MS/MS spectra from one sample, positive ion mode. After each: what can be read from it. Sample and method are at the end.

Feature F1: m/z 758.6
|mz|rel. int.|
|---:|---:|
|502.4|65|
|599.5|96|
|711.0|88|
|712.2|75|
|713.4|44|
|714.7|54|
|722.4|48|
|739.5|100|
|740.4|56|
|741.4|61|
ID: Tentative composition C42H81NO8P+. The call may need more than this one scan. Eluted at 33.3 min. CE 35.

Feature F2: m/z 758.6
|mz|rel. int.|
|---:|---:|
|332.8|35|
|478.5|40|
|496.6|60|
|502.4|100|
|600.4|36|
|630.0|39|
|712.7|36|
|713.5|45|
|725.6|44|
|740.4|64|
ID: Tentative composition C42H81NO8P+. The call may need more than this one scan. Eluted at 33.4 min. CE 35.

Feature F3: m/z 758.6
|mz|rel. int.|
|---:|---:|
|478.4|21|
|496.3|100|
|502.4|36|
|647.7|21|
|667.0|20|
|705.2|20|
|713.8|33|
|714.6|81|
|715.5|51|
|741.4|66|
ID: Tentative composition C42H81NO8P+. The call may need more than this one scan. Eluted at 32.8 min. CE 35.

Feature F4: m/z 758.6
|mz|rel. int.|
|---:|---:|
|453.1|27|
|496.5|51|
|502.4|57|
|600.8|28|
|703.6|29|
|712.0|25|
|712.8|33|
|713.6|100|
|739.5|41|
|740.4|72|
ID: Tentative composition C42H81NO8P+. The call may need more than this one scan. Eluted at 33.4 min. CE 35.

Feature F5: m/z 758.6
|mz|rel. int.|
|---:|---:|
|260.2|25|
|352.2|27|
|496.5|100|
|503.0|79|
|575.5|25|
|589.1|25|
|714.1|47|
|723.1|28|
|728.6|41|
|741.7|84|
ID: Tentative composition C42H81NO8P+. The call may need more than this one scan. Eluted at 33.3 min. CE 35.

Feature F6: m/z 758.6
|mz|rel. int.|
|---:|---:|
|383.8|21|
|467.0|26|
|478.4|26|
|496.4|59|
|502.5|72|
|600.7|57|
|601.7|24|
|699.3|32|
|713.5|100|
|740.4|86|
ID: Tentative composition C42H81NO8P+. The call may need more than this one scan. Eluted at 33.1 min. CE 35.

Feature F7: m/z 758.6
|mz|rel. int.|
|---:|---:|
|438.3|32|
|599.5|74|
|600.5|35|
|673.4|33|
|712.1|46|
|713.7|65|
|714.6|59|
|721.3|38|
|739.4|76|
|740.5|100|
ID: Tentative composition C42H81NO8P+. The call may need more than this one scan. Eluted at 33.0 min. CE 35.

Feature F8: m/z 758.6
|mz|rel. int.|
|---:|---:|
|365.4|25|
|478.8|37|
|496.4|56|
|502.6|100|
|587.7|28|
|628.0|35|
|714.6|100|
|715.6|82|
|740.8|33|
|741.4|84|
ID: Tentative composition C42H81NO8P+. The call may need more than this one scan. Eluted at 33.0 min. CE 35.

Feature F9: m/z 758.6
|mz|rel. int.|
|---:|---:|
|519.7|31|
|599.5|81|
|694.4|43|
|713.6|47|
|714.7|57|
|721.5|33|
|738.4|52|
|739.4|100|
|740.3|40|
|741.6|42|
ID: Tentative composition C42H81NO8P+. The call may need more than this one scan. Eluted at 33.3 min. CE 35.

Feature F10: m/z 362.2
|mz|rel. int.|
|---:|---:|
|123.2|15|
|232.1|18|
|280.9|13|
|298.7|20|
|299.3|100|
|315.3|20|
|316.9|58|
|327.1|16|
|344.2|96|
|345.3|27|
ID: Tentative composition C17H32NO7+. The call may need more than this one scan. Eluted at 32.8 min. CE 35.

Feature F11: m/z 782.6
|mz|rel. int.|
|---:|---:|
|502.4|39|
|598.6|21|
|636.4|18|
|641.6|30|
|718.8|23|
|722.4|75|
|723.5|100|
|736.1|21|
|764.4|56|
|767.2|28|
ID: Tentative composition C44H81NO8P+. The call may need more than this one scan. Eluted at 33.3 min. CE 35.

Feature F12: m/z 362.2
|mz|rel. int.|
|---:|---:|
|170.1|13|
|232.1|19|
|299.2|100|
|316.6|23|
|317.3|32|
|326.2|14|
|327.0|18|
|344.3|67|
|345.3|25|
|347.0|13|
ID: Tentative composition C17H32NO7+. The call may need more than this one scan. Eluted at 32.9 min. CE 35.

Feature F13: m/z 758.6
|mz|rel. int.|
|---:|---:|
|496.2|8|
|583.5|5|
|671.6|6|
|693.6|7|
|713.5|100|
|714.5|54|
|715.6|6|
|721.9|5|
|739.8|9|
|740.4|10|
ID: Tentative composition C42H81NO8P+. The call may need more than this one scan. Eluted at 32.7 min. CE 35.

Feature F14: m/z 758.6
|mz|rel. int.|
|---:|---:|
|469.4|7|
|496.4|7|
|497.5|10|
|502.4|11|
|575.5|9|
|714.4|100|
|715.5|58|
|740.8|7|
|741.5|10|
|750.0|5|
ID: Tentative composition C42H81NO8P+. The call may need more than this one scan. Eluted at 32.8 min. CE 35.

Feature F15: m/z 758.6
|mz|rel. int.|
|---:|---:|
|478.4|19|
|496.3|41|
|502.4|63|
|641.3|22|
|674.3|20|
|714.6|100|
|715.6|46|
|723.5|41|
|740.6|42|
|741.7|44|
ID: Tentative composition C42H81NO8P+. The call may need more than this one scan. Eluted at 32.9 min. CE 35.

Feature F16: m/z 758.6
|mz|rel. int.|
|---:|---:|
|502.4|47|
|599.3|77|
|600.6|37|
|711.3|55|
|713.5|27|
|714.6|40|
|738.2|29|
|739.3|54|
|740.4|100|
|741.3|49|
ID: Tentative composition C42H81NO8P+. The call may need more than this one scan. Eluted at 32.3 min. CE 35.

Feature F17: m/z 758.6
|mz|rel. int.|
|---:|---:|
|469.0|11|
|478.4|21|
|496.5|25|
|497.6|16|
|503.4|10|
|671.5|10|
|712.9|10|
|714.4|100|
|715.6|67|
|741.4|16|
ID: Tentative composition C42H81NO8P+. The call may need more than this one scan. Eluted at 32.8 min. CE 35.

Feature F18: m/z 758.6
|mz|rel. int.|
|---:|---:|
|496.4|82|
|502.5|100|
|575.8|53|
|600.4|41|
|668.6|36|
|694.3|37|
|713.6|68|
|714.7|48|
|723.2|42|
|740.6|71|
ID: Tentative composition C42H81NO8P+. The call may need more than this one scan. Eluted at 32.2 min. CE 35.

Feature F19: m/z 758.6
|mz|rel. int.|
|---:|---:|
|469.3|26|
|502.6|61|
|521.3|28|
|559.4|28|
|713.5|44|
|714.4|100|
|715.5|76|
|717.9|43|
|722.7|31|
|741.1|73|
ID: Tentative composition C42H81NO8P+. The call may need more than this one scan. Eluted at 32.9 min. CE 35.

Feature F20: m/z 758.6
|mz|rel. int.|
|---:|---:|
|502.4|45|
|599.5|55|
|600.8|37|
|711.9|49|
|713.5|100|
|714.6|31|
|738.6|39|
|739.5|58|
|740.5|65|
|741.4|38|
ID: Tentative composition C42H81NO8P+. The call may need more than this one scan. Eluted at 32.9 min. CE 35.

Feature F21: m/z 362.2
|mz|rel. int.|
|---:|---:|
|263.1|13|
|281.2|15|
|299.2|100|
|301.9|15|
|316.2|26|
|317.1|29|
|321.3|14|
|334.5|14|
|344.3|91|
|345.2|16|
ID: Tentative composition C17H32NO7+. The call may need more than this one scan. Eluted at 33.0 min. CE 35.

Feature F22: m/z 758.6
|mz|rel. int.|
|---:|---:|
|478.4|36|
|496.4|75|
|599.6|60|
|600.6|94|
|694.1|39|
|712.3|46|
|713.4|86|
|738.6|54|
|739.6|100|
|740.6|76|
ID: Tentative composition C42H81NO8P+. The call may need more than this one scan. Eluted at 32.3 min. CE 35.

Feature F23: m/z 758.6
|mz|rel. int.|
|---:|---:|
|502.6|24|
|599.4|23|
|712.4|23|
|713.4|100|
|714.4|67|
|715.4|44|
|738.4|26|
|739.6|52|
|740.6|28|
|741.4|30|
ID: Tentative composition C42H81NO8P+. The call may need more than this one scan. Eluted at 32.8 min. CE 35.

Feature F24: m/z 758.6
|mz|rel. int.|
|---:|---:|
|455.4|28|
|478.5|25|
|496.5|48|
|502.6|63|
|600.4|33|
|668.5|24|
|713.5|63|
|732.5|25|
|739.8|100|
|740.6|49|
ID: Tentative composition C42H81NO8P+. The call may need more than this one scan. Eluted at 32.4 min. CE 35.

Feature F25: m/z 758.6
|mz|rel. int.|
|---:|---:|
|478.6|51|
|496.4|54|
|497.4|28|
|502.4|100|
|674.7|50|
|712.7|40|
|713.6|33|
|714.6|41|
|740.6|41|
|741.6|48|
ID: Tentative composition C42H81NO8P+. The call may need more than this one scan. Eluted at 33.3 min. CE 35.

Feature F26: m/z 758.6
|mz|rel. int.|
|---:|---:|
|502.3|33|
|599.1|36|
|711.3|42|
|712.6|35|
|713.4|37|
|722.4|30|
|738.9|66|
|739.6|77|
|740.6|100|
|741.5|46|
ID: Tentative composition C42H81NO8P+. The call may need more than this one scan. Eluted at 33.0 min. CE 35.

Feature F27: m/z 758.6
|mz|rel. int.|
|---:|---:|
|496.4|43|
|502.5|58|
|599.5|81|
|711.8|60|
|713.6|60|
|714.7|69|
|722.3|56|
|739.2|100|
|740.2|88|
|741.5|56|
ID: Tentative composition C42H81NO8P+. The call may need more than this one scan. Eluted at 33.1 min. CE 35.

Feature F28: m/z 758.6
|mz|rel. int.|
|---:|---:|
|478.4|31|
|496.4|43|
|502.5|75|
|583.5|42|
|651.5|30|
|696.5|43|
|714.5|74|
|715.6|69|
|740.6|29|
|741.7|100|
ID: Tentative composition C42H81NO8P+. The call may need more than this one scan. Eluted at 33.0 min. CE 35.

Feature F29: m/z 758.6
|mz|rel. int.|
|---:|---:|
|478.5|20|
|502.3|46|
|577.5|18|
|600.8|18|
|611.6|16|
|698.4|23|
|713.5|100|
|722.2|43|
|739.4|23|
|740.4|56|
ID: Tentative composition C42H81NO8P+. The call may need more than this one scan. Eluted at 32.3 min. CE 35.

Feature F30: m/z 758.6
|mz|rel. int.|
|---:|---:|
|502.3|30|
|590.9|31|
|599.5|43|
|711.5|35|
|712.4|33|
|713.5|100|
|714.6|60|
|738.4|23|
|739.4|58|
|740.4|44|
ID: Tentative composition C42H81NO8P+. The call may need more than this one scan. Eluted at 32.9 min. CE 35.

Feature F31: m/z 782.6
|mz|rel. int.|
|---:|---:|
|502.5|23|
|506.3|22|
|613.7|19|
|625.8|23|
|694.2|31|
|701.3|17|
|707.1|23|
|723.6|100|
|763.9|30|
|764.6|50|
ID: Tentative composition C44H81NO8P+. The call may need more than this one scan. Eluted at 33.0 min. CE 35.

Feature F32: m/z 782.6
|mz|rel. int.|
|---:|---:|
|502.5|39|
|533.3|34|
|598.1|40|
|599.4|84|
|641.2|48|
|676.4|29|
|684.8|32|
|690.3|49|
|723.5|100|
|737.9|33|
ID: Tentative composition C44H81NO8P+. The call may need more than this one scan. Eluted at 32.9 min. CE 35.

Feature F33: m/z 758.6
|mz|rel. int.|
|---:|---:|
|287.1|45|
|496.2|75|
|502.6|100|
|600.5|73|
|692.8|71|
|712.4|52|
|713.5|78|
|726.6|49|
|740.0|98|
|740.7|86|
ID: Tentative composition C42H81NO8P+. The call may need more than this one scan. Eluted at 33.2 min. CE 35.

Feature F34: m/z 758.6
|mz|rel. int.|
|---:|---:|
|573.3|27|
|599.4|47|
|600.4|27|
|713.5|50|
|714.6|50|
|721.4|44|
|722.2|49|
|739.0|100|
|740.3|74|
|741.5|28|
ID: Tentative composition C42H81NO8P+. The call may need more than this one scan. Eluted at 32.9 min. CE 35.

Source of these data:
Listed for the study as a whole: Medicago truncatula, blank sample
Acquired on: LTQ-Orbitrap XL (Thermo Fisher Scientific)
Sample metadata: cultivar: Jemalong A17; treatment: 13C-labeled; organism: Medicago truncatula; tissue: shoot
Dataset: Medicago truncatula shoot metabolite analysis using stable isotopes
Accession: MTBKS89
